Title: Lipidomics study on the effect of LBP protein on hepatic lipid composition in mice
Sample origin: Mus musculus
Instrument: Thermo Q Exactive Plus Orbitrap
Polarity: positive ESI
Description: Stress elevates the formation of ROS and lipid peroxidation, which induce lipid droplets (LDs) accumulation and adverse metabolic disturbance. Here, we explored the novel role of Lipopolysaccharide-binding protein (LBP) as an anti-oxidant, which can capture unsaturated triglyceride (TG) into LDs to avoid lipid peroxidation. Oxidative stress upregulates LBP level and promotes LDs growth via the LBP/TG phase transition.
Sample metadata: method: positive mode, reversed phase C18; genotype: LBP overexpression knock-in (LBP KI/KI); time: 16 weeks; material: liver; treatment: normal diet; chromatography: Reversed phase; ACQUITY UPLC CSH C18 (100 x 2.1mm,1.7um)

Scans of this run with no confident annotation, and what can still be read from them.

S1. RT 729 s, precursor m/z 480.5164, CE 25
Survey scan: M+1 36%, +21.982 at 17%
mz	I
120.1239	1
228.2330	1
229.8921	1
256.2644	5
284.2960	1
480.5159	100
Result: The ion is C32H66NO+. This scan alone may not settle the call.

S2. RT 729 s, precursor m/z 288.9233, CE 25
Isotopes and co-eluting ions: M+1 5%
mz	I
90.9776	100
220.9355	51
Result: Reads as inorganic or metal-containing ion. This scan alone may not settle the call.

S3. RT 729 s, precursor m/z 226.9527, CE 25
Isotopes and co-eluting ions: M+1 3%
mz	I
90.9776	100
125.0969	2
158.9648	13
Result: Reads as salt cluster ion (C3HO4F3Na3+).

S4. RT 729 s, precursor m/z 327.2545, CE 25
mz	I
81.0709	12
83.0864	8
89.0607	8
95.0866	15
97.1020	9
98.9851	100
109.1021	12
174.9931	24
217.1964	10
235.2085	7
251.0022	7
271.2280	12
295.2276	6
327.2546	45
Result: The ion is C19H35O4+. This scan alone may not settle the call. The spectrum may be mixed.

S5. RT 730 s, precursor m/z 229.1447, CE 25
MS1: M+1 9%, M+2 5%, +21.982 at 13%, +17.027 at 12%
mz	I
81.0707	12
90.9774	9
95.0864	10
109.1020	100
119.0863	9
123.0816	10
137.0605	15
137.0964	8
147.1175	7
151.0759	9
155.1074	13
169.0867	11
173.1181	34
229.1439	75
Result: Ranked ion formulas (unconfirmed): C12H21O4+, score 0.79. If right, neutral C12H20O4, [M+H]+. If C12H21O4+: fragment formulas: 173.1181 C9H17O3+, 169.0867 C9H13O3+, 155.1074 C9H15O2+, 151.0759 C9H11O2+, 147.1175 C11H15+, 137.0964 C9H13O+, 123.0816 C8H11O+, 119.0863 C9H11+, 109.1020 C8H13+, 95.0864 C7H11+, 81.0707 C6H9+.

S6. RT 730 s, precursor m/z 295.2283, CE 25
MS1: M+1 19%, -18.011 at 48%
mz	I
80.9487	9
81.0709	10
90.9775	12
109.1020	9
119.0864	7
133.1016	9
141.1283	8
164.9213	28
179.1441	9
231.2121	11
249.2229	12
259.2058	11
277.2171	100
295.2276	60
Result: The ion is C18H31O3+.

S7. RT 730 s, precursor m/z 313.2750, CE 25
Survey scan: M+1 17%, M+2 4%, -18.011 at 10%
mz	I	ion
81.0708	22	C6H9+
83.0865	22	C6H11+
85.1020	13	C6H13+
90.9777	23
95.0865	30	C7H11+
97.1021	24	C7H13+
109.1019	24	C8H13+
123.1176	17	C9H15+
217.1968	15	C16H25+ loss of C3H12O3
263.2379	10
271.2275	56
277.2166	13
295.2283	19
313.2747	100	C19H37O3+ (precursor)
Result: The ion is C19H37O3+. May be an in-source fragment.

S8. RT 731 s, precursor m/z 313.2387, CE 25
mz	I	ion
81.0709	41	C6H9+
83.0866	33	C6H11+
90.9774	51
95.0864	64	C7H11+
97.1021	34	C7H13+
109.1021	41	C8H13+
121.1022	21	C9H13+
123.1173	33	C9H15+
133.1019	19	C10H13+
217.1963	31	C16H25+ loss of C2H8O4
235.2069	24	C16H27O+ loss of C2H6O3
271.2274	100
277.2168	24
295.2286	39	C18H31O3+ loss of H2O
Result: The ion is C18H33O4+. The spectrum may be mixed.

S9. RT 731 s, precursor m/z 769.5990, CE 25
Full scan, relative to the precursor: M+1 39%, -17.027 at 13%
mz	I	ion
110.9154	3
110.9439	2
195.1007	4	C9H16NaO3+
389.7587	2
487.3421	6	C28H48NaO5+
515.3752	6	C30H52NaO5+
597.4911	4
628.5406	3
769.5989	100	C46H82NaO7+ (precursor)
Result: Tentative composition C46H82NaO7+.

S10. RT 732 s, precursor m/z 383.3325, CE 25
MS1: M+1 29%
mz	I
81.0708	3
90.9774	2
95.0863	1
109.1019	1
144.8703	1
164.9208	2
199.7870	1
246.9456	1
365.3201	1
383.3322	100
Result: The ion is C27H43O+. This scan alone may not settle the call.

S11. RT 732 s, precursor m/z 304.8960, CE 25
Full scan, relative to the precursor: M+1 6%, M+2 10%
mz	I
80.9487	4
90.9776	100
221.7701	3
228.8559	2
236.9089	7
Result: Reads as inorganic or metal-containing ion. This scan alone may not settle the call.

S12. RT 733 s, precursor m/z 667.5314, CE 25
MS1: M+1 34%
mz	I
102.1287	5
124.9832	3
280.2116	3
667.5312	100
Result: The ion is C41H72NaO5+. This scan alone may not settle the call.

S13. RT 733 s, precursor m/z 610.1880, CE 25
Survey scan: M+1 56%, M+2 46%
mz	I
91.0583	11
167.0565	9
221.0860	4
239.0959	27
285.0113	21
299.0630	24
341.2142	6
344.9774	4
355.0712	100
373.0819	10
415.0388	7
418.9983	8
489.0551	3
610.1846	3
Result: Reads as siloxane background ion.

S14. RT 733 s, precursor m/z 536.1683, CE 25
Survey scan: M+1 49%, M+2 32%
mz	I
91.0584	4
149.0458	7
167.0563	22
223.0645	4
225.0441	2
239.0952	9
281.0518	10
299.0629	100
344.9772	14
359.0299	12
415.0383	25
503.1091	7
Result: Reads as siloxane background ion.

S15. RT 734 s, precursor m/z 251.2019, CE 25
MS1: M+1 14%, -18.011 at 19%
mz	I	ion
81.0709	25	C6H9+
93.0707	15	C7H9+
95.0865	25	C7H11+
98.9851	100
107.0863	17	C8H11+
109.1021	22	C8H13+
121.1018	19	C9H13+
133.1020	14	C10H13+
135.1174	14	C10H15+
215.1813	15	C16H23+ loss of 2 H2O
233.1543	10
233.1909	22
241.9883	17
251.2016	83	C16H27O2+ (precursor)
Result: The ion is C16H27O2+.
